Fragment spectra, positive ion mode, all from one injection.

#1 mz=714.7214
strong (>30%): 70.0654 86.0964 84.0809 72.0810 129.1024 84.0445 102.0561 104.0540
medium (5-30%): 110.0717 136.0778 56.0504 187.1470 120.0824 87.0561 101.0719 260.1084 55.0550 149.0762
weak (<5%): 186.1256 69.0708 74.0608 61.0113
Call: Small ions: 101.0719 C4H9N2O+, 87.0561 C3H7N2O+, 86.0964 C5H12N+, 84.0809 C5H10N+, 84.0445 C4H6NO+, 72.0810 C4H10N+, 70.0654 C4H8N+, 56.0504 C3H6N+, 55.0550 C4H7+. Commonly read as 86.0964 (leucine or isoleucine immonium), 84.0809 (lysine or pipecolate immonium), 84.0445 (glutamate or glutamine fragment), though other structures fit. tR 2.8 min.

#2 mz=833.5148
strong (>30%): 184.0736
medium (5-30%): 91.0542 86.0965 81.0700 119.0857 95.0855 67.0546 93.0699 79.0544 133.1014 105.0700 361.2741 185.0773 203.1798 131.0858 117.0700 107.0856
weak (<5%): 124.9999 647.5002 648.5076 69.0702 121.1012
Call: Small ions: 133.1014 C10H13+, 131.0858 C10H11+, 119.0857 C9H11+, 117.0700 C9H9+, 107.0856 C8H11+, 105.0700 C8H9+, 95.0855 C7H11+, 93.0699 C7H9+, 91.0542 C7H7+, 86.0965 C5H12N+, 81.0700 C6H9+, 79.0544 C6H7+, 67.0546 C5H7+. Commonly read as 91.0542 (benzyl or tropylium), though other structures fit. tR 5.5 min.

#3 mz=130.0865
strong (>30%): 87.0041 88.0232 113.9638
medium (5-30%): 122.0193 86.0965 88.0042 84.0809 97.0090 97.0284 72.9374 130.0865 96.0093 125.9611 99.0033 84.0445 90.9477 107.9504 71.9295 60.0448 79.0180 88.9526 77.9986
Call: Ion C6H12NO2+, likely [M+H]+ of C6H11NO2; structure open. Some main peaks are unassigned, so the spectrum may be mixed. tR 1.8 min.

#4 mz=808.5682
strong (>30%): 184.0736 [C5H15NO4P+]
medium (5-30%): 86.0965 [C5H12N+] 146.9819 185.0774
weak (<5%): 124.9999 [C2H6O4P+]
Call: Ion formula probably C42H83NO11P+. This spectrum alone may not be enough to confirm it. Confidence 0.56. tR 3.9 min.
Possible structures for C42H82NO11P [M+H]+ (probability): 18% CCCCCCCCCCCCCCCC(=O)OCC(COP(=O)([O-])OCC[N+](C)(C)C)OC(=O)CCCCCCCC1OOC(CCCCCCCC)O1 | 82% none of these

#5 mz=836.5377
strong (>30%): 184.0736 [C5H15NO4P+]
medium (5-30%): 86.0965 [C5H12N+] 57.0703 [C4H9+] 81.0700 [C6H9+] 95.0855 [C7H11+] 651.5361 67.0546 [C5H7+] 91.0542 [C7H7+] 71.0858 [C5H11+] 109.1013 [C8H13+] 79.0544 [C6H7+] 93.0699 [C7H9+] 85.1014 [C6H13+] 652.5328 131.0858 [C10H11+] 83.0856 [C6H11+] 105.0699 [C8H9+] 146.9821 69.0702 [C5H9+] 185.0770 119.0859 [C9H11+] 117.0713
Call: Ion formula probably C46H79NO10P+. Class: Glycerophospholipids. Confidence 0.69. tR 5.6 min.

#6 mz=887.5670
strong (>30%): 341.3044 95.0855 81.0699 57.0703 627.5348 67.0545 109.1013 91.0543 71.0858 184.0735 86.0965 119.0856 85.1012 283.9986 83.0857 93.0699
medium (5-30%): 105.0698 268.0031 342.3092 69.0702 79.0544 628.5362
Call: Small ions: 119.0856 C9H11+, 109.1013 C8H13+, 105.0698 C8H9+, 95.0855 C7H11+, 93.0699 C7H9+, 91.0543 C7H7+, 86.0965 C5H12N+, 85.1012 C6H13+, 83.0857 C6H11+, 81.0699 C6H9+, 79.0544 C6H7+, 71.0858 C5H11+, 69.0702 C5H9+, 67.0545 C5H7+, 57.0703 C4H9+. Commonly read as 91.0543 (benzyl or tropylium), though other structures fit. tR 5.0 min.

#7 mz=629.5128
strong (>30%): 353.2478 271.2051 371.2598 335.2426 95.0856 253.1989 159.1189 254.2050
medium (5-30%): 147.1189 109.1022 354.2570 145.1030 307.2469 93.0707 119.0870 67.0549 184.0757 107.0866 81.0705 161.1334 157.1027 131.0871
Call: Small ions: 161.1334 C12H17+, 109.1022 C8H13+, 107.0866 C8H11+, 95.0856 C7H11+, 93.0707 C7H9+, 81.0705 C6H9+, 67.0549 C5H7+. tR 4.8 min.

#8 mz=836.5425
strong (>30%): 184.0737 [C5H15NO4P+] 651.5338 95.0866 [C7H11+] 57.0704 [C4H9+] 81.0700 [C6H9+] 67.0546 [C5H7+] 86.0966 [C5H12N+] 71.0858 [C5H11+]
medium (5-30%): 91.0552 [C7H7+] 146.9821 93.0699 [C7H9+] 79.0552 [C6H7+] 85.1021 [C6H13+] 577.5179 [C37H69O4+] 83.0856 [C6H11+] 131.0858 [C10H11+] 105.0699 [C8H9+] 69.0702 [C5H9+] 109.1013 [C8H13+] 97.1014 [C7H13+] 652.5518 [C39H74NO6+] 119.0872
Call: Ion formula probably C46H79NO10P+. Class: Glycerophospholipids. Confidence 0.88. tR 5.2 min.

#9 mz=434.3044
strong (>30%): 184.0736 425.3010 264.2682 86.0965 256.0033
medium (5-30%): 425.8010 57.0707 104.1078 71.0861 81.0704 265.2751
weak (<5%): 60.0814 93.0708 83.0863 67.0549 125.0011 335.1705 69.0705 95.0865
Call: Small ions: 104.1078 C5H14NO+, 86.0965 C5H12N+, 81.0704 C6H9+, 71.0861 C5H11+, 57.0707 C4H9+. tR 5.9 min.

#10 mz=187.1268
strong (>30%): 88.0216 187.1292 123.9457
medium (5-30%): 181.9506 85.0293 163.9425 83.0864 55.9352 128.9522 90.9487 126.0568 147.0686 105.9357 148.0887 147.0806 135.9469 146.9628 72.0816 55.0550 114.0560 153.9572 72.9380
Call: Ion formula probably C9H19N2S+. This spectrum alone may not be enough to confirm it. Some main peaks are unassigned, so the spectrum may be mixed. tR 2.9 min.

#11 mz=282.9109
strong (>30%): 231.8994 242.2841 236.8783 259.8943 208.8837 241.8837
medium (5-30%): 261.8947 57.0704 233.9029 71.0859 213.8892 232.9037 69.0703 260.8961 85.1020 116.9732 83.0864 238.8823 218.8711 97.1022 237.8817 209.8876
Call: Likely inorganic or metal-containing ion. Confidence 0.80. tR 6.0 min.

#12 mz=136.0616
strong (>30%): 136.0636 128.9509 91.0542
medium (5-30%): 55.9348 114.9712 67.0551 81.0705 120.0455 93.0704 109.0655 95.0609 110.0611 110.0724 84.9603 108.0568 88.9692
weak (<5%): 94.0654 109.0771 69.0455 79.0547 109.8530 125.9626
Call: Ion formula probably C5H6N5+. This spectrum alone may not be enough to confirm it. tR 1.8 min.

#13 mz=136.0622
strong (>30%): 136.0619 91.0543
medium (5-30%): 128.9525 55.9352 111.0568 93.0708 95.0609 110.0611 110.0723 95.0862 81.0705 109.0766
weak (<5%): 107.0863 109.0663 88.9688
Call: Small ions: 95.0609 C5H7N2+, 91.0543 C7H7+. Commonly read as 91.0543 (benzyl or tropylium), though other structures fit. tR 3.3 min.

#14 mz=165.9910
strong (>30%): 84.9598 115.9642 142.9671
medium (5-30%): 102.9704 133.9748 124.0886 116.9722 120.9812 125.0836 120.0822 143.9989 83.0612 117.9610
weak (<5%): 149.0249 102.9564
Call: Likely inorganic or metal-containing ion. Confidence 0.80. tR 4.8 min.

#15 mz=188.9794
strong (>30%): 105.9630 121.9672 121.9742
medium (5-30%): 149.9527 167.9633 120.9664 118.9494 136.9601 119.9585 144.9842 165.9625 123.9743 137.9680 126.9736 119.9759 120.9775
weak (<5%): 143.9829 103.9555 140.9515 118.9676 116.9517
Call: Likely inorganic or metal-containing ion. Confidence 0.80. tR 7.8 min.

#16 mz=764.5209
strong (>30%): 623.5025 184.0736 [C5H15NO4P+] 95.0855 [C7H11+] 57.0703 [C4H9+] 81.0700 [C6H9+] 91.0542 [C7H7+] 67.0545 [C5H7+] 71.0858 [C5H11+] 624.5066 93.0699 [C7H9+] 79.0543 [C6H7+] 131.0858 [C10H11+] 119.0856 [C9H11+] 109.1013 [C8H13+] 85.1012 [C6H13+] 83.0864 [C6H11+] 105.0712
medium (5-30%): 117.0713 69.0702 [C5H9+] 107.0855 [C8H11+] 123.1169 [C9H15+] 133.1016 [C10H13+]
Call: Ion formula C43H75NO8P+; adduct and structure open. Class: Glycerophospholipids. Confidence 0.96. tR 6.5 min.

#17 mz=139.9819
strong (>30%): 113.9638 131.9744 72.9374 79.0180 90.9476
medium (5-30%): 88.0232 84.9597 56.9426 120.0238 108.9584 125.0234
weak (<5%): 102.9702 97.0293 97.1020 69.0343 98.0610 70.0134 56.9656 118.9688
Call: Likely inorganic or metal-containing ion. Confidence 0.80. tR 1.9 min.

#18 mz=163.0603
strong (>30%): 113.9639 117.0548 [C5H9O3+] 99.0440 [C5H7O2+] 83.0130 [C4H3O2+] 131.9762 83.0493 [C5H7O+] 72.9374 71.0495 [C4H7O+] 69.0338 [C4H5O+]
medium (5-30%): 121.9592 73.0292 [C3H5O2+] 127.0404 90.9483 57.0343 [C3H5O+] 105.0350 139.9832 75.0449 [C3H7O2+] 87.0448 [C4H7O2+] 71.9410 85.0291 [C4H5O2+] 81.0341 [C5H5O+]
weak (<5%): 145.0512
Call: Ion formula C6H11O5+; adduct and structure open. Confidence 1.00. tR 4.4 min.

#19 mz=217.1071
strong (>30%): 173.0809 [C8H13O4+] 155.0703 [C8H11O3+] 217.1062 [C10H17O5+ precursor] 111.0442 [C6H7O2+]
medium (5-30%): 172.9528 129.0564 176.9741 194.9462 83.0499 [C5H7O+] 101.0607 [C5H9O2+] 89.0604 [C4H9O2+] 200.1310 194.9853 190.9658 174.0859 128.9519
weak (<5%): 127.0771 156.0747 55.0549 [C4H7+] 83.0864 [C6H11+] 112.0482 130.0335
Call: [M+H]+ of C10H16O5; best candidate, uncertain: Lactone G (AA-DEG), O=C1CCCCC(=O)OCCOCCO1. Confidence 0.61. tR 2.0 min.
Possible structures for C10H16O5 [M+H]+ (probability): 61% Lactone G (AA-DEG), O=C1CCCCC(=O)OCCOCCO1 | 39% none of these

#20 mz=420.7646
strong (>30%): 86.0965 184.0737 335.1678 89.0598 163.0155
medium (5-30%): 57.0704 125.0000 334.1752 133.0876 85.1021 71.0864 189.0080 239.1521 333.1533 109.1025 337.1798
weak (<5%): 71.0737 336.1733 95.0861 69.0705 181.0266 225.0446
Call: Small ions: 89.0598 C4H9O2+, 86.0965 C5H12N+, 85.1021 C6H13+, 71.0864 C5H11+, 57.0704 C4H9+. Commonly read as 89.0598 (polyethylene glycol unit), though other structures fit. tR 4.6 min.

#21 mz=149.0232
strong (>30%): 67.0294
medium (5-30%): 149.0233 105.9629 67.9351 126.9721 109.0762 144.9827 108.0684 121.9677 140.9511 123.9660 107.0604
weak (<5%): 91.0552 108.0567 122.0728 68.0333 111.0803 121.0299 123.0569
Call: Likely inorganic or metal-containing ion. A better scan would help confirm this. Confidence 0.74. tR 3.2 min.

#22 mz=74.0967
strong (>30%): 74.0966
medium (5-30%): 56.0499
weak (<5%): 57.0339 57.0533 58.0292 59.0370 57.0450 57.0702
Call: Ion formula probably C4H12N+. tR 7.7 min.

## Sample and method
Acquired on: Q-Exactive
Sample: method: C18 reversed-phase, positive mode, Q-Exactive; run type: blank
Dataset: Mouse Blood Metabolites
Repository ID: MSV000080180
